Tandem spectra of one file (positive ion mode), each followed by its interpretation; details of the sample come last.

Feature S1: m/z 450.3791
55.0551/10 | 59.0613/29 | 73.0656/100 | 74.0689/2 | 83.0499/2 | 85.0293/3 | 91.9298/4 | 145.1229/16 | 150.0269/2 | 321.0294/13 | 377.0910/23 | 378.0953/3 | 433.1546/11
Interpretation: Low-mass fragments fit 59.0613 C2H7N2+, 55.0551 C4H7+. Ranked ion formulas (unconfirmed): C24H52NO6+ (score 0.27, explains 48%). RT 199 s.

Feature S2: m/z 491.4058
59.0613/100 = C2H7N2+ | 85.0292/9 = C4H5O2+ | 88.1129/11 = C5H14N+ | 102.1283/10 = C6H16N+
Interpretation: Ion formula probably C26H55N2O6+. This ion alone may not settle the call. (p = 0.66). RT 199 s.

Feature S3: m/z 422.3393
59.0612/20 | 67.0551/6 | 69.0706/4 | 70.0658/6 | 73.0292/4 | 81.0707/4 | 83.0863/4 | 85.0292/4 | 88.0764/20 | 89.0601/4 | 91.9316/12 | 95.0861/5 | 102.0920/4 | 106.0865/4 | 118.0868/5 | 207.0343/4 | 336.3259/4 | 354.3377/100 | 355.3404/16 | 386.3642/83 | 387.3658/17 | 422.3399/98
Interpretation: Precursor loses HCl to 386.3642. Low-mass fragments fit 118.0868 C5H12NO2+, 88.0764 C4H10NO+, 70.0658 C4H8N+, 67.0551 C5H7+, 59.0612 C2H7N2+. RT 200 s.

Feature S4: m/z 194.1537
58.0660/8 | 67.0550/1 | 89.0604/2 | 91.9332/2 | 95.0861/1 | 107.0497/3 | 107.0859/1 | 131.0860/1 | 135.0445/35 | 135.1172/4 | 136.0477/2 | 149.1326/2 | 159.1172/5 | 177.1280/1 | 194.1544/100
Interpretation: Ion C12H20NO+, likely [M+H]+ of C12H19NO; structure open. RT 200 s.

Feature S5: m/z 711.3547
52.0133/5 | 59.0613/100 = C2H7N2+ | 84.9029/6 | 91.9299/14 | 153.8417/6 | 214.9537/7 | 240.1476/7 | 261.1368/6 | 295.1466/7 | 368.0031/7 | 576.6002/7 | 634.3992/8 | 652.1982/7 | 711.3589/26 = C35H57N2O9P2+ (precursor)
Interpretation: Ion formula probably C35H57N2O9P2+. This ion alone may not settle the call. (p = 0.60). RT 216 s.

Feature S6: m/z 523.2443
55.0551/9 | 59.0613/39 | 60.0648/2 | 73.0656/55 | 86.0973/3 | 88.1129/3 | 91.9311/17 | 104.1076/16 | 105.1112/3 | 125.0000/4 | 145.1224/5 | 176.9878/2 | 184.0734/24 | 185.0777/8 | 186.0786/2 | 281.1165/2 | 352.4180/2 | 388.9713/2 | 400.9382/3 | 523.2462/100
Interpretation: Low-mass fragments fit 104.1076 C5H14NO+, 88.1129 C5H14N+, 86.0973 C5H12N+, 59.0613 C2H7N2+, 55.0551 C4H7+. RT 224 s.

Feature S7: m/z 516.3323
57.0709/15 = C4H9+ | 69.0708/5 = C5H9+ | 71.0864/12 = C5H11+ | 85.0655/15 = C5H9O+ | 85.1021/12 = C6H13+ | 89.0605/17 | 91.0550/11 = C7H7+ | 91.9321/5 | 93.0708/5 = C7H9+ | 102.1283/8 | 111.0810/10 = C7H11O+ | 127.0757/6 = C7H11O2+ | 133.1016/100 = C10H13+ | 134.1051/5 | 149.0965/31 = C10H13O+ | 153.0915/8 = C9H13O2+ | 171.1020/21 = C9H15O3+ | 189.1128/21 = C9H17O4+ | 337.2018/10 = C19H29O5+ | 359.2047/9 | 485.2893/12 = C29H41O6+ | 499.3615/13
Interpretation: Ion formula probably C30H46NO6+. (p = 0.52). RT 227 s.
Candidates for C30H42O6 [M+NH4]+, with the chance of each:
  CCCCc1ccc(C2OC(CCC)C3OC(c4ccc(CCC)cc4)OC(C(O)CO)C3O2)cc1 (in silico) 0.07
  CCCCc1ccc(C2OC(C(O)CO)C3OC(c4ccc(CCC)cc4)OC(CCC)C3O2)cc1 (in silico) 0.04
  other 0.89

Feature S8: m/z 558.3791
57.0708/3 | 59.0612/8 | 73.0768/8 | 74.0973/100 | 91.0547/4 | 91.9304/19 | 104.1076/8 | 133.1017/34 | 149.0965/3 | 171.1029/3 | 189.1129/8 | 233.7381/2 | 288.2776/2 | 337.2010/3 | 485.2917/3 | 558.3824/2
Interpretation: Low-mass fragments fit 133.1017 C10H13+, 104.1076 C5H14NO+, 74.0973 C4H12N+, 73.0768 C3H9N2+, 59.0612 C2H7N2+. RT 236 s.

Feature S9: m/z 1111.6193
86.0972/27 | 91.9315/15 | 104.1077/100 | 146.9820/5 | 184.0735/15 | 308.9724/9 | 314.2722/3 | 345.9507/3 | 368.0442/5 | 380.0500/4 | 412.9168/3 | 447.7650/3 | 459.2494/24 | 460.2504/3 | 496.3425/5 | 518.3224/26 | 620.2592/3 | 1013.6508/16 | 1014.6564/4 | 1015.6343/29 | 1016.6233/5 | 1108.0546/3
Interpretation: Precursor loses H3PO4 to 1013.6508. Low-mass fragments fit 104.1077 C5H14NO+, 86.0972 C5H12N+. RT 237 s.

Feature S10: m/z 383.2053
59.0502/5 = C3H7O+ | 59.0612/8 | 69.0707/6 = C5H9+ | 71.0862/6 = C5H11+ | 79.0551/4 = C6H7+ | 81.0706/39 = C6H9+ | 83.0865/5 = C6H11+ | 85.1020/6 = C6H13+ | 87.0449/7 = C4H7O2+ | 88.1126/6 | 91.9338/5 | 95.0861/19 = C7H11+ | 103.0759/41 = C5H11O2+ (piece *C(=O)OCCCC) | 109.1019/8 = C8H13+ | 121.0652/5 = C8H9O+ | 157.1017/5 = C12H13+ | 191.1796/4 | 227.1275/8 | 321.3143/5 | 327.1399/4 | 329.8842/4 | 383.2048/100 = C18H32NaO7+ (precursor)
Interpretation: Likely Tributyl citrate, CCCCOC(=O)CC(O)(CC(=O)OCCCC)C(=O)OCCCC (C18H32O7, [M+Na]+). A better scan would help confirm this. (p = 0.74). RT 242 s.
Candidates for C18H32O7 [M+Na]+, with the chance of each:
  Tributyl citrate, CCCCOC(=O)CC(O)(CC(=O)OCCCC)C(=O)OCCCC 0.74
  other 0.26

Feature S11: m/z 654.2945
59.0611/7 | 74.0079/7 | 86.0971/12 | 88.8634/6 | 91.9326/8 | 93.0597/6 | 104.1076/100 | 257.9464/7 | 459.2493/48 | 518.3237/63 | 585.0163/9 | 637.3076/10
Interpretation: Low-mass fragments fit 104.1076 C5H14NO+, 86.0971 C5H12N+, 59.0611 C2H7N2+. RT 243 s.

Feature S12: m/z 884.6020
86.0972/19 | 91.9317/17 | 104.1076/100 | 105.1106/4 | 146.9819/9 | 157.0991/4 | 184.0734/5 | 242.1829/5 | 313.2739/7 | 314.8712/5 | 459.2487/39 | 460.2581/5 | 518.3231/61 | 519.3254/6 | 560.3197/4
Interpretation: Low-mass fragments fit 104.1076 C5H14NO+, 86.0972 C5H12N+. RT 244 s.

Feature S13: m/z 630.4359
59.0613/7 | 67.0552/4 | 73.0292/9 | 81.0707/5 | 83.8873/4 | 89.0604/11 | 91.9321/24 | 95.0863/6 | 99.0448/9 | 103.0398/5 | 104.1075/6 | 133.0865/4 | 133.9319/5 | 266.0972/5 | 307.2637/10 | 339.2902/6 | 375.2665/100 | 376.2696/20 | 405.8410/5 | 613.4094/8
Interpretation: Ranked ion formulas (unconfirmed): C37H60NO7+ (score 0.59, explains 77%); C35H61NNaO7+ (score 0.12, explains 77%); C32H60N3O9+ (score 0.09, explains 82%). If C37H60NO7+: main product ions: 613.4094 C37H57O7+, 339.2902 C21H39O3+, 307.2637 C20H35O2+, 266.0972 C20H12N+, 103.0398 C4H7O3+, 99.0448 C5H7O2+, 95.0863 C7H11+, 81.0707 C6H9+, 73.0292 C3H5O2+, 67.0552 C5H7+. RT 271 s.

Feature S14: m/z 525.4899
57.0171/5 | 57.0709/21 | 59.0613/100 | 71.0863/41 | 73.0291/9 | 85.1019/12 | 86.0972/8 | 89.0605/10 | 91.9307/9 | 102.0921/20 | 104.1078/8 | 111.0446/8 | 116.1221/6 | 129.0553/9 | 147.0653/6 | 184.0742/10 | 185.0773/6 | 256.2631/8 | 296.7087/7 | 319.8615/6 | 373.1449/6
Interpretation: Low-mass fragments fit 104.1078 C5H14NO+, 89.0605 C4H9O2+, 86.0972 C5H12N+, 85.1019 C6H13+, 73.0291 C3H5O2+, 71.0863 C5H11+, 59.0613 C2H7N2+, 57.0709 C4H9+. RT 278 s.

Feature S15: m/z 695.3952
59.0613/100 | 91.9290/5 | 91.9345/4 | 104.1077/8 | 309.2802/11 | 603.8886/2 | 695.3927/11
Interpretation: Low-mass fragments fit 104.1077 C5H14NO+, 59.0613 C2H7N2+. RT 311 s.

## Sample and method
Species: Homo sapiens
Acquired on: Q-Exactive
Preparation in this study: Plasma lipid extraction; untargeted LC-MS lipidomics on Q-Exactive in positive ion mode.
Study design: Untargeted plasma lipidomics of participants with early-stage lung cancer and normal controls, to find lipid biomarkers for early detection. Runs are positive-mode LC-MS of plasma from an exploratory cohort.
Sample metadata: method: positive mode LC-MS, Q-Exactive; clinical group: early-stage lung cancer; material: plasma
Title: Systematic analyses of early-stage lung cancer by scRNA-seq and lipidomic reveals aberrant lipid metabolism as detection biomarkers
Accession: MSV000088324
